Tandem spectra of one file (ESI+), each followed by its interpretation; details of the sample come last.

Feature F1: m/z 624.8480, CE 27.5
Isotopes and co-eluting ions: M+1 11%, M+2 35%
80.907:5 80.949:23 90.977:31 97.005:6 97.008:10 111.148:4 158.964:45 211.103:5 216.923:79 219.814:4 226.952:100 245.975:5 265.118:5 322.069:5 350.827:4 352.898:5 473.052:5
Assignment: Reads as inorganic or metal-containing ion. Eluted at 10.3 min.

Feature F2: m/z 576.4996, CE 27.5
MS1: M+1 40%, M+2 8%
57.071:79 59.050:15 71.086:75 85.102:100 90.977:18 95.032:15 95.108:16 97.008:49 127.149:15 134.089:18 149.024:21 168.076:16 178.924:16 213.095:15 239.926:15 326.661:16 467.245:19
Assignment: Best ion formula, uncertain: C36H66NO4+. Eluted at 10.3 min.
Fragment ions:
149.024 C8H5O3+
127.149 C9H19+
85.102 C6H13+
71.086 C5H11+
59.050 C3H7O+
57.071 C4H9+
Ranked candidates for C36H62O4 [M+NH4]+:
bis(12-methyltridecyl) benzene-1,2-dicarboxylate, CC(C)CCCCCCCCCCCOC(=O)c1ccccc1C(=O)OCCCCCCCCCCCC(C)C: 0.06
bis(2-ethyldodecyl) benzene-1,2-dicarboxylate, CCCCCCCCCCC(CC)COC(=O)c1ccccc1C(=O)OCC(CC)CCCCCCCCCC: 0.04
not listed: 0.90

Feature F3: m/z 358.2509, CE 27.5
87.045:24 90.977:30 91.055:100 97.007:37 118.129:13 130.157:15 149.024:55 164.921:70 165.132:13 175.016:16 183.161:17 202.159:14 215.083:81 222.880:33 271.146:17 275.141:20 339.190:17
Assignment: Low-mass fragments fit 91.055 C7H7+, 87.045 C4H7O2+. Often a marker: 91.055 (benzyl or tropylium); isomers are possible. The spectrum may be mixed. Eluted at 10.3 min.

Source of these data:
Organism or sample type: Homo sapiens
MS platform: Thermo Q Exactive Orbitrap
Run details: strain: TERT-hWA; material: Adipocyte spheroids; method: hexane phase; reversed phase C18; positive mode; time: day 19; treatment: adipogenic differentiation cocktail; extract: hexane phase
Dataset: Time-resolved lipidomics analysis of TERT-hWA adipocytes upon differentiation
